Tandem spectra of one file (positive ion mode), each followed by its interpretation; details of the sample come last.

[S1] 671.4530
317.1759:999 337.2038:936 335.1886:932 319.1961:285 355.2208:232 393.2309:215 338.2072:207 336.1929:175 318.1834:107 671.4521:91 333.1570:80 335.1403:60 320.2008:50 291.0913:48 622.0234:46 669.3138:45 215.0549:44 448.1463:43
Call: Formula candidates: C32H69N2O8P2+ 0.10. RT = 7.8 min

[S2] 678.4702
184.0733:999[C5H15NO4P+] 337.2050:114[C22H27NO2+•] 495.4019:102[C30H55O5+ (loss of C5H14NO4P)] 339.2211:70 678.4681:63[C35H69NO9P+ precursor] 338.2100:58 496.4063:50 325.2120:49[C15H34O5P+] 185.0757:46 319.1922:45 355.2138:40 379.2815:38 676.4872:30 86.0990:24 357.2309:24 675.4983:19 173.1133:17 340.2200:17
Call: Ion C35H69NO9P+, likely [M+H]+ of C35H68NO9P; structure open. Likely class: Glycerophospholipids. Estimated probability 0.75. RT = 8.2 min

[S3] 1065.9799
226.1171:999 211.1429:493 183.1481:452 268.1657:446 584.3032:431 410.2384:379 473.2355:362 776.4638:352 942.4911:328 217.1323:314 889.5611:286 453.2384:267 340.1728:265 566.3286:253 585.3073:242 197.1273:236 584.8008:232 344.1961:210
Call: Not annotated. RT = 4.9 min

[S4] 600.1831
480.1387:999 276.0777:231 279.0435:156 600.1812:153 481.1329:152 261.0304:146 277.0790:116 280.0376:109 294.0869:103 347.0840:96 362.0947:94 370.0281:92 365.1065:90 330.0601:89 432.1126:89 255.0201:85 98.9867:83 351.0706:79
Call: Neutral losses: C12H20O10 to 276.0777. Formula candidates: C26H35NO13P+ 0.08. RT = 0.6 min

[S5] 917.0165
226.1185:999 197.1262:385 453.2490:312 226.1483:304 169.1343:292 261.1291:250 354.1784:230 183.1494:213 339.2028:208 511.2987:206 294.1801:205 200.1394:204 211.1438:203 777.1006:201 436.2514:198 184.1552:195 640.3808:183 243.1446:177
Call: Small ions: 169.1343 C9H17N2O+. RT = 5.5 min

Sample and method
Sample origin: Homo sapiens
Mass spectrometer: maXis
Method: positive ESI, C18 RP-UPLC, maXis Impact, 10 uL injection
Material: breast milk
Extract: methanol-water (4:1)
Clinical group: healthy
Keywords: breast milk, GNPS, SEED CMI
MassIVE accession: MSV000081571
